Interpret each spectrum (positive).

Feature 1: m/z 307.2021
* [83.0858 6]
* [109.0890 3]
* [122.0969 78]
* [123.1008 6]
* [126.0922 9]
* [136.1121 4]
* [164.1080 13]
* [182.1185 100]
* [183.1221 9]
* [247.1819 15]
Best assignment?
Best ion formula, uncertain: C17H27N2O3+. tR 259 s.
Fragment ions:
- m/z 83.0858 C6H11+
- m/z 122.0969 C8H12N+
- m/z 126.0922 C7H12NO+
- m/z 164.1080 C10H14NO+
- m/z 182.1185 C10H16NO2+
- m/z 247.1819 C15H23N2O+

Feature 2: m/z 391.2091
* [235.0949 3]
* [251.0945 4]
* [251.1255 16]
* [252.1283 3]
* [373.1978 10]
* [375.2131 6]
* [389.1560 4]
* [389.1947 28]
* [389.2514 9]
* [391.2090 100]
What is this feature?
Best ion formula, uncertain: C20H32NaO6+. tR 256 s.

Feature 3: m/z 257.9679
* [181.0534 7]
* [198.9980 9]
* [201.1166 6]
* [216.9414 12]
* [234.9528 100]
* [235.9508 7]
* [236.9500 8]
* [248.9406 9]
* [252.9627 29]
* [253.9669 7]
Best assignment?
Reads as inorganic or metal-containing ion. tR 135 s.

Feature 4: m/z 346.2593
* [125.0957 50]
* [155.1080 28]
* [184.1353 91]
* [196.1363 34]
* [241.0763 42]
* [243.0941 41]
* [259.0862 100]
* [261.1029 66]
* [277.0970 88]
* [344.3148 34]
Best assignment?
Ion formula C18H36NO5+; adduct and structure open. A better scan would help confirm this. Some main peaks are unassigned, so the spectrum may be mixed. tR 239 s.

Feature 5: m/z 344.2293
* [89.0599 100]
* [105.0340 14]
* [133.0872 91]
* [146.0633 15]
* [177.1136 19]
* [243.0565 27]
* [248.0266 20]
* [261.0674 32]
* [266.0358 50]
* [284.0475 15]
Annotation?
Tentatively heptaethylene glycol, OCCOCCOCCOCCOCCOCCOCCO or a related isomer (C14H30O8, [M+NH4]+). A better scan would help confirm this. tR 154 s.
Candidates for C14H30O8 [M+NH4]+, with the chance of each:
- heptaethylene glycol, OCCOCCOCCOCCOCCOCCOCCO, p=24%
- other, p=76%
Fragment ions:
- m/z 89.0599 C4H9O2+
- m/z 105.0340 C7H5O+
- m/z 133.0872 C6H13O3+
- m/z 177.1136 C8H17O4+

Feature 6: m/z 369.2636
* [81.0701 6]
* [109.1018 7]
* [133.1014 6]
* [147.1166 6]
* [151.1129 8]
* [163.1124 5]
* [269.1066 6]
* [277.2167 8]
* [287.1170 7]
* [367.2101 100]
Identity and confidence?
Best ion formula, uncertain: C21H37O5+. A better scan would help confirm this. Some main peaks are unassigned, so the spectrum may be mixed. tR 267 s.

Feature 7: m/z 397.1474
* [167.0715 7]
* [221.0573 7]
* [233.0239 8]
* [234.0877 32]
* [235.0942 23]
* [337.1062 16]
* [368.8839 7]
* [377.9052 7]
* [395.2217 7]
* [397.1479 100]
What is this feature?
Best ion formula, uncertain: C17H26NaO9+. tR 148 s.
Fragment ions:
- m/z 167.0715 C9H11O3+
- m/z 235.0942 C11H16NaO4+
- m/z 397.1479 precursor

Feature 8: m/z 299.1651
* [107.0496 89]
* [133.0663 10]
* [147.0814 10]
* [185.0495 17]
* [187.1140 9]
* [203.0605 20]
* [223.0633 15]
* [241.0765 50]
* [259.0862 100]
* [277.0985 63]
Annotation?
Ion formula C19H23O3+; adduct and structure open. Some main peaks are unassigned, so the spectrum may be mixed. tR 237 s.

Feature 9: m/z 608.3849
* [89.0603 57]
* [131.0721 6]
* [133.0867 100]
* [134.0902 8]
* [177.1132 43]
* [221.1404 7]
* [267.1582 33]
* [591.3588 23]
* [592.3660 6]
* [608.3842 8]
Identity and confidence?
[M+NH4]+ of C26H54O14; best candidate, uncertain: HO-PEG13-OH, OCCOCCOCCOCCOCCOCCOCCOCCOCCOCCOCCOCCOCCO. tR 203 s.
Candidates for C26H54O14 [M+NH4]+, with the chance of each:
- HO-PEG13-OH, OCCOCCOCCOCCOCCOCCOCCOCCOCCOCCOCCOCCOCCO, p=61%
- other, p=39%
Fragment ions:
- m/z 89.0603 C4H9O2+
- m/z 131.0721 C6H11O3+
- m/z 133.0867 C6H13O3+
- m/z 177.1132 C8H17O4+
- m/z 221.1404 C10H21O5+
- m/z 267.1582 C15H23O4+
- m/z 591.3588 C26H55O14+
- m/z 608.3842 precursor

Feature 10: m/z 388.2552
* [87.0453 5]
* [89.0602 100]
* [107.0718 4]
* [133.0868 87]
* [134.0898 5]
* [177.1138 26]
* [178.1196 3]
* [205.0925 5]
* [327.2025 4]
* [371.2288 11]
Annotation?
[M+NH4]+ of C16H34O9, probably Octaethylene glycol, OCCOCCOCCOCCOCCOCCOCCOCCO. Likely class: Organooxygen compounds. tR 170 s.
Candidates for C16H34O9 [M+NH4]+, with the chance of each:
- Octaethylene glycol, OCCOCCOCCOCCOCCOCCOCCOCCO, p=87%
- other, p=13%
Fragment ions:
- m/z 87.0453 C4H7O2+
- m/z 89.0602 C4H9O2+ (piece *CCOCCO)
- m/z 133.0868 C6H13O3+ (piece *CCOCCOCCO)
- m/z 177.1138 C8H17O4+ (piece *CCOCCOCCOCCO)
- m/z 327.2025 C14H31O8+ (piece *OCCOCCOCCOCCOCCOCCOCCO)
- m/z 371.2288 C16H35O9+

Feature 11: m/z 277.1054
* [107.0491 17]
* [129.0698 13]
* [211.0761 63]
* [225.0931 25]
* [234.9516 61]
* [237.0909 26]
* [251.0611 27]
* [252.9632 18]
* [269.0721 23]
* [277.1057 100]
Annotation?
Reads as inorganic or metal-containing ion. A better scan would help confirm this. tR 232 s.

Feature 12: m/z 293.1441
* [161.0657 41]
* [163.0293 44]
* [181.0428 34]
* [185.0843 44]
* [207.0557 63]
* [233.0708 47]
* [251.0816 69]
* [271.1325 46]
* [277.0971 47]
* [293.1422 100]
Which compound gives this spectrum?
Reads as calcium adduct ion (CaC15H25O3+). tR 198 s.

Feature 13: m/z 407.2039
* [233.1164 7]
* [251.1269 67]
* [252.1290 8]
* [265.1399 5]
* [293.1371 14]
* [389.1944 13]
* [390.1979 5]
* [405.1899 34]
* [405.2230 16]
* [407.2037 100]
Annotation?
Best ion formula, uncertain: C20H32NaO7+. tR 245 s.
Fragment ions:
- m/z 265.1399 C13H22NaO4+
- m/z 389.1944 C20H30NaO6+
- m/z 407.2037 precursor

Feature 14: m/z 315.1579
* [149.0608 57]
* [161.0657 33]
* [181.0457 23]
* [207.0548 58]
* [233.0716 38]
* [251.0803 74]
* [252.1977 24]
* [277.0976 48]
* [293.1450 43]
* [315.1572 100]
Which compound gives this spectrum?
Best ion formula, uncertain: C19H23O4+. A better scan would help confirm this. Some main peaks are unassigned, so the spectrum may be mixed. tR 203 s.

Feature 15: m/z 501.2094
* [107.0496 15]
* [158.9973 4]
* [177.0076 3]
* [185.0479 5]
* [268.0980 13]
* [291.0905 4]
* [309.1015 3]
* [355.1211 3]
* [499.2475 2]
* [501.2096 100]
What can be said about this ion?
Reads as calcium adduct ion (CaC18H39NO12+). tR 216 s.

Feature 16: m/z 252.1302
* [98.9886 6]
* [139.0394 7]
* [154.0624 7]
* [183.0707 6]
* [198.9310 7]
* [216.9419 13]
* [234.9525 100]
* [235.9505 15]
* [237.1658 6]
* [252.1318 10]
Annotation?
Reads as inorganic or metal-containing ion. tR 136 s.

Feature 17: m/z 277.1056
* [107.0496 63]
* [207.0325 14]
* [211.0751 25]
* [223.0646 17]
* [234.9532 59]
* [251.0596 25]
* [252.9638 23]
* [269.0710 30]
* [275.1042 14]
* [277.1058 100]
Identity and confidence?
Reads as inorganic or metal-containing ion. A better scan would help confirm this. tR 233 s.

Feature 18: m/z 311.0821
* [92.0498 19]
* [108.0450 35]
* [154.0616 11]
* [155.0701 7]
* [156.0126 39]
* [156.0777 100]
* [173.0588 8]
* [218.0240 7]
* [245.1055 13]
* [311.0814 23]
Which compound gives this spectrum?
[M+H]+ of C12H14N4O4S, probably Sulfadimethoxine, COc1cc(NS(=O)(=O)c2ccc(N)cc2)nc(OC)n1. tR 228 s.
Candidates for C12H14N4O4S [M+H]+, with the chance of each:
- Sulfadimethoxine, COc1cc(NS(=O)(=O)c2ccc(N)cc2)nc(OC)n1, p=79%
- sulphamoprine, COc1cc(OC)nc(NS(=O)(=O)c2ccc(N)cc2)n1, p=9%
- Sulfadoxine, COc1ncnc(NS(=O)(=O)c2ccc(N)cc2)c1OC, p=5%
- other, p=7%
Fragment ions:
- m/z 92.0498 C6H6N+ (piece *c1ccc(N)cc1)
- m/z 108.0450 C6H6NO+
- m/z 154.0616 C6H8N3O2+ (piece *Nc1cc(OC)nc(OC)n1)
- m/z 155.0701 C8H11O3+
- m/z 156.0126 C6H6NO2S+ (piece *S(=O)(=O)c1ccc(N)cc1)
- m/z 156.0777 C6H10N3O2+ (piece *Nc1cc(OC)nc(OC)n1)
- m/z 218.0240 C6H8N3O4S+ (piece *S(=O)(=O)Nc1cc(OC)nc(OC)n1)
- m/z 245.1055 C12H13N4O2+
- m/z 311.0814 precursor

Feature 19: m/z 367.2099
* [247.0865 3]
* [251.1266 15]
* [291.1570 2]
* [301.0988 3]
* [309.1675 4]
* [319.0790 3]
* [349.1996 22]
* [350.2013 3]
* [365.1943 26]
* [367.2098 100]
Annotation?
C18H32NaO6+; most likely C18H32O6 as [M+Na]+. No structure assigned. A better scan would help confirm this. tR 226 s.
Fragment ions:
- m/z 251.1266 C12H20NaO4+
- m/z 349.1996 C18H30NaO5+
- m/z 367.2098 precursor

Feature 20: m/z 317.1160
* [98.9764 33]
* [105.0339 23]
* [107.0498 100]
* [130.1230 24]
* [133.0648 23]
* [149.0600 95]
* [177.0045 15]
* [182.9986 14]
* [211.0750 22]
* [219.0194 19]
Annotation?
C15H22ClO5+; most likely C15H21ClO5 as [M+H]+. No structure assigned. A better scan would help confirm this. tR 245 s.
Candidates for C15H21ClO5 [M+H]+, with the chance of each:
- 2-[2-[2-(2-chloroethoxy)ethoxy]ethoxy]ethyl benzoate, O=C(OCCOCCOCCOCCCl)c1ccccc1 (in silico), p=10%
- other, p=90%
Fragment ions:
- m/z 105.0339 C7H5O+
- m/z 107.0498 C7H7O+
- m/z 133.0648 C9H9O+
- m/z 149.0600 C9H9O2+
- m/z 211.0750 C8H16ClO4+
- m/z 219.0194 C12H8ClO2+

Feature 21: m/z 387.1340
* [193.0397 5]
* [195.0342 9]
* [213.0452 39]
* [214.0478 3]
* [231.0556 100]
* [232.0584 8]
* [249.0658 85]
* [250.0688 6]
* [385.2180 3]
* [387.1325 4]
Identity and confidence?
Reads as metal adduct ion. tR 178 s.

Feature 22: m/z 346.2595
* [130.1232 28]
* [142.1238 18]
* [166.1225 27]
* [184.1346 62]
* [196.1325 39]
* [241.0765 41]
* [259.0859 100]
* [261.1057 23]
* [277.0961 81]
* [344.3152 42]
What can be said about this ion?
Ion formula C18H36NO5+; adduct and structure open. A better scan would help confirm this. tR 238 s.

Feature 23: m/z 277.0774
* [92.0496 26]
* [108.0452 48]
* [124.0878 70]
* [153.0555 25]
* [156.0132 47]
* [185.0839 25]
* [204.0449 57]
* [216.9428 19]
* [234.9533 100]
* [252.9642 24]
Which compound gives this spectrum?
Best ion formula, uncertain: C12H13N4O2S+. tR 149 s.
Fragment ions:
- m/z 92.0496 C6H6N+
- m/z 108.0452 C6H6NO+
- m/z 124.0878 C6H10N3+
- m/z 156.0132 C6H6NO2S+

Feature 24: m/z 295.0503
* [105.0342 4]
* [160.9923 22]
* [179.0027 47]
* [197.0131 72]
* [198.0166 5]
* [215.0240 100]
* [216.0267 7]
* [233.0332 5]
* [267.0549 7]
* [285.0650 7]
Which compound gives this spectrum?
Reads as metal adduct ion. tR 221 s.

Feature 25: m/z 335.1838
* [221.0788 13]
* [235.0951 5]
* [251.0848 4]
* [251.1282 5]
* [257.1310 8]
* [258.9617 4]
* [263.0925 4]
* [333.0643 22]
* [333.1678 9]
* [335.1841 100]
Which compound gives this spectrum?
Best ion formula, uncertain: C17H28NaO5+. Another ion of the same compound would help confirm this. tR 229 s.

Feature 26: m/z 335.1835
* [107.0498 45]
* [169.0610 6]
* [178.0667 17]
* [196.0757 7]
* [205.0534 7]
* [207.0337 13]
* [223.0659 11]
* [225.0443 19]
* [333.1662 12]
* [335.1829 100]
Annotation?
Ion formula C17H28NaO5+; adduct and structure open. Another ion of the same compound would help confirm this. tR 235 s.

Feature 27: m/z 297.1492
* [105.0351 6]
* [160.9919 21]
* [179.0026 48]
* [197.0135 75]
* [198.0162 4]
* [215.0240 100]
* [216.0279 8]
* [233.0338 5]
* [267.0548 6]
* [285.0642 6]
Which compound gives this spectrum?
Best ion formula, uncertain: C19H21O3+. A better scan would help confirm this. Some main peaks are unassigned, so the spectrum may be mixed. tR 220 s.

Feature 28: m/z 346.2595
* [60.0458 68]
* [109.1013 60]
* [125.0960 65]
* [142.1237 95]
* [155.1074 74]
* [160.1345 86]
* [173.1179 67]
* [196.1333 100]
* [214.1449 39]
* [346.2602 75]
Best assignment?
C18H36NO5+; most likely C18H35NO5 as [M+H]+. No structure assigned. A better scan would help confirm this. tR 241 s.
Fragment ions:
- m/z 60.0458 C2H6NO+
- m/z 109.1013 C8H13+
- m/z 125.0960 C8H13O+
- m/z 142.1237 C8H16NO+
- m/z 155.1074 C9H15O2+
- m/z 160.1345 C8H18NO2+
- m/z 173.1179 C9H17O3+
- m/z 214.1449 C11H20NO3+
- m/z 346.2602 precursor

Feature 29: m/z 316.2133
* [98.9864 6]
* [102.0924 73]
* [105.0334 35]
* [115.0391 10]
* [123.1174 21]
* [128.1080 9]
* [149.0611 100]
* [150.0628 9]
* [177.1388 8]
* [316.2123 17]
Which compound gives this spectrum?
C16H30NO5+; most likely C16H29NO5 as [M+H]+. No structure assigned. tR 137 s.
Candidates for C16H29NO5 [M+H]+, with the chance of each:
- COC(=O)CCC(=O)OCCN1C(C)(C)CC(O)CC1(C)C, p=21%
- COC(=O)CCC(=O)OC1CC(C)(C)N(CCO)C(C)(C)C1 (in silico), p=6%
- other, p=73%
Fragment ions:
- m/z 102.0924 C5H12NO+
- m/z 105.0334 C7H5O+
- m/z 115.0391 C5H7O3+
- m/z 123.1174 C9H15+
- m/z 128.1080 C7H14NO+
- m/z 149.0611 C9H9O2+
- m/z 316.2123 precursor

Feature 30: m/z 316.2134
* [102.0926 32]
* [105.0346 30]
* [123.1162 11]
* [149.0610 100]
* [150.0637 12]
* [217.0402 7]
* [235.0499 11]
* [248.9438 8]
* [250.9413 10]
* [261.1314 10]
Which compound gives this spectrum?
Best ion formula, uncertain: C16H30NO5+. tR 128 s.
Fragment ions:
- m/z 105.0346 C7H5O+
- m/z 123.1162 C9H15+
- m/z 149.0610 C9H9O2+

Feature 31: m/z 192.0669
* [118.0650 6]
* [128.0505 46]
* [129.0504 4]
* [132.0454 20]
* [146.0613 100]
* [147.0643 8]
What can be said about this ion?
Ion formula C7H14NO3S+; adduct and structure open. tR 152 s.

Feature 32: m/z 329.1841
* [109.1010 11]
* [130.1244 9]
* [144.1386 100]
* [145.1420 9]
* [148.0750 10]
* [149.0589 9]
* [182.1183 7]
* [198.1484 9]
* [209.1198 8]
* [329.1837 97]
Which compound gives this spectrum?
Best ion formula, uncertain: C17H26N2NaO3+. A better scan would help confirm this. tR 261 s.
Fragment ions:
- m/z 109.1010 C8H13+
- m/z 130.1244 C7H16NO+
- m/z 144.1386 C8H18NO+
- m/z 182.1183 C10H16NO2+
- m/z 329.1837 precursor

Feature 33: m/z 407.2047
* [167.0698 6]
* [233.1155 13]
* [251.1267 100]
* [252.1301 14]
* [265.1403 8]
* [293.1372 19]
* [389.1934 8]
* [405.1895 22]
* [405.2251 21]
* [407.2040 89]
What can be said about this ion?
Best ion formula, uncertain: C20H32NaO7+. tR 250 s.
Fragment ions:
- m/z 265.1403 C13H22NaO4+
- m/z 389.1934 C20H30NaO6+
- m/z 407.2040 precursor

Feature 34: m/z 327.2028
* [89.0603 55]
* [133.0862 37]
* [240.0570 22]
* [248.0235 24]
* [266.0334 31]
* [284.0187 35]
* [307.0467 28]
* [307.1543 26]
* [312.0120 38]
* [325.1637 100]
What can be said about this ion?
Best ion formula, uncertain: C14H31O8+. Some main peaks are unassigned, so the spectrum may be mixed. tR 155 s.

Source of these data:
Source: Homo sapiens
Acquired on: impact
Preparation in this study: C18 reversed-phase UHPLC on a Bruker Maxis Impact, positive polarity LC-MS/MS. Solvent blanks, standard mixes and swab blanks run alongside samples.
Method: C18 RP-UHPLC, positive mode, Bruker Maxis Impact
Material: Stool
Data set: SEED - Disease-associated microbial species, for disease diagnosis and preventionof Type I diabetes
